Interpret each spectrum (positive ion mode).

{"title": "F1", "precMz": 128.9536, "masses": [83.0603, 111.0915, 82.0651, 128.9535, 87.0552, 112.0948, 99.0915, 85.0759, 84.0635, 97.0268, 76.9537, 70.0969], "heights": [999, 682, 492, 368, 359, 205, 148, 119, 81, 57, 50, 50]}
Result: No confident formula. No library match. It comes off at 406 s.

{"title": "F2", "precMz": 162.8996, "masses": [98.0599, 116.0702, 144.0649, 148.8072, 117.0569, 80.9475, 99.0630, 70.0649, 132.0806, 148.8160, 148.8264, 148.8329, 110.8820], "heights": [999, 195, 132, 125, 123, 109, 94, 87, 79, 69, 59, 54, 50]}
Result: No confident formula. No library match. It comes off at 413 s.

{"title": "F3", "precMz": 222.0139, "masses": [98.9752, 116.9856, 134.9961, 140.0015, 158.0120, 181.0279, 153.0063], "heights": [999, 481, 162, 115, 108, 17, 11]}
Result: Probably not a sample metabolite as such: calcium adduct ion, CaC8H10N2OS+. Estimated probability 0.56. It comes off at 423 s.

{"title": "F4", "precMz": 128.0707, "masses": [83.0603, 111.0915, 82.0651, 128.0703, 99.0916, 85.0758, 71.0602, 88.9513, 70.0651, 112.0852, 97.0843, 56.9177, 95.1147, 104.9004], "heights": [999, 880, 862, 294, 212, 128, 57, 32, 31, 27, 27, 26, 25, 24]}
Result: The ion is C6H10NO2+. Some main peaks are unassigned, so the spectrum may be mixed. It comes off at 424 s.

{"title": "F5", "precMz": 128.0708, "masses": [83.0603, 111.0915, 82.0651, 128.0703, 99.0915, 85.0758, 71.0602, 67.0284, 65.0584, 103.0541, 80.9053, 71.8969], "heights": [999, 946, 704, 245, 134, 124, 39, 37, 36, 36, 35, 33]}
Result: The ion is C6H10NO2+. Some main peaks are unassigned, so the spectrum may be mixed. It comes off at 455 s.

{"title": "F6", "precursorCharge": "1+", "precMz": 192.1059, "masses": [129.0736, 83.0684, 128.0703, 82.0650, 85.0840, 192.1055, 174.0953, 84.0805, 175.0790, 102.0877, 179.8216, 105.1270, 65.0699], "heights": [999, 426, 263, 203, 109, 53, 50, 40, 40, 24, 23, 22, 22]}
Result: The ion is C7H15N2O4+. The selected precursor is its M+1 isotope peak. It comes off at 482 s.

{"title": "F7", "precursorCharge": "1+", "precMz": 191.1026, "masses": [128.0703, 82.0651, 84.0807, 191.1023, 173.0916, 187.8384, 179.8266, 98.1341, 110.9029, 88.0359, 54.0172], "heights": [999, 452, 108, 61, 55, 25, 24, 24, 23, 22, 21], "label": ["C6H10NO2+", "C5H8N+", "C5H10N+", "C7H15N2O4+ precursor", "C7H13N2O3+", "", "", "", "", "", ""]}
Result: Tentatively 2,6-diaminopimelic acid, NC(CCCC(N)C(=O)O)C(=O)O (C7H14N2O4, [M+H]+). Class: Carboxylic acids and derivatives. Estimated probability 0.58. It comes off at 506 s.
Ranked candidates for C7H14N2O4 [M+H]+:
  2,6-diaminopimelic acid, NC(CCCC(N)C(=O)O)C(=O)O (0.58)
  something else (0.42)

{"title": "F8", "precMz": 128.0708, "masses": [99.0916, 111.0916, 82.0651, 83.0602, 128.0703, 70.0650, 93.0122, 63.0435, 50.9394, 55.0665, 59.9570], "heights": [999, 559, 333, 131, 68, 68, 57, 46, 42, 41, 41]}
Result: Ion formula probably C6H10NO2+. Some main peaks are unassigned, so the spectrum may be mixed. It comes off at 588 s.

{"title": "F9", "precursorCharge": "1+", "precMz": 174.1600, "masses": [100.0755, 174.1597, 157.1337, 156.1491], "heights": [999, 206, 75, 70], "label": ["C5H10NO+", "C8H20N3O+ precursor", "C8H17N2O+", "C8H18N3+"]}
Result: Tentatively N-[3-(3-aminopropylamino)propyl]acetamide, CC(=O)NCCCNCCCN (C8H19N3O, [M+H]+). Class: Carboxylic acids and derivatives. Estimated probability 0.65. It comes off at 674 s.
Ranked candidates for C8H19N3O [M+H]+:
  N-[3-(3-aminopropylamino)propyl]acetamide, CC(=O)NCCCNCCCN (0.65)
  something else (0.35)

{"title": "F10", "precursorCharge": "1+", "precMz": 127.1232, "masses": [84.0807, 70.0649, 72.0806, 104.0140, 55.9963, 50.9785], "heights": [999, 194, 125, 62, 58, 51], "label": ["C5H10N+", "C4H8N+", "C4H10N+", "", "", ""]}
Result: C7H15N2+; most likely C7H14N2 as [M+H]+. No structure assigned. Estimated probability 0.86. It comes off at 725 s.
Ranked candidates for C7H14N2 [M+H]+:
  1,5-diazabicyclo[3.2.2]nonane, C1CN2CCN(C1)CC2 (0.10)
  something else (0.90)

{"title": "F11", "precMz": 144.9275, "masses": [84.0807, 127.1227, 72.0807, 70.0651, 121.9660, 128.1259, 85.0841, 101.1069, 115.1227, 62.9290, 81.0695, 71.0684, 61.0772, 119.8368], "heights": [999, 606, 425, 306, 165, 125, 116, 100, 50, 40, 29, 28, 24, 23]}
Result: No confident formula. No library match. It comes off at 732 s.

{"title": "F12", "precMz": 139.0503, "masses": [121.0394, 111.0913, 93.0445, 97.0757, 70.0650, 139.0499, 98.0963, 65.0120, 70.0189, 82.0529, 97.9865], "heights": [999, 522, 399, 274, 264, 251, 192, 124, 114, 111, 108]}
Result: C6H7N2O2+; most likely C6H6N2O2 as [M+H]+. No structure assigned. It comes off at 864 s.

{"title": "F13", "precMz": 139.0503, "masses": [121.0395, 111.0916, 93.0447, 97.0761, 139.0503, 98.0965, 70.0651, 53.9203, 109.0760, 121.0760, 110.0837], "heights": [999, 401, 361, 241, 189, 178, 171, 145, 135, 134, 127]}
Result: C6H7N2O2+; most likely C6H6N2O2 as [M+H]+. No structure assigned. It comes off at 911 s.

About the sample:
Mass spectrometer: Thermo Fusion
Run type: standard
Material: metabolite standards
Method: positive ion mode
Data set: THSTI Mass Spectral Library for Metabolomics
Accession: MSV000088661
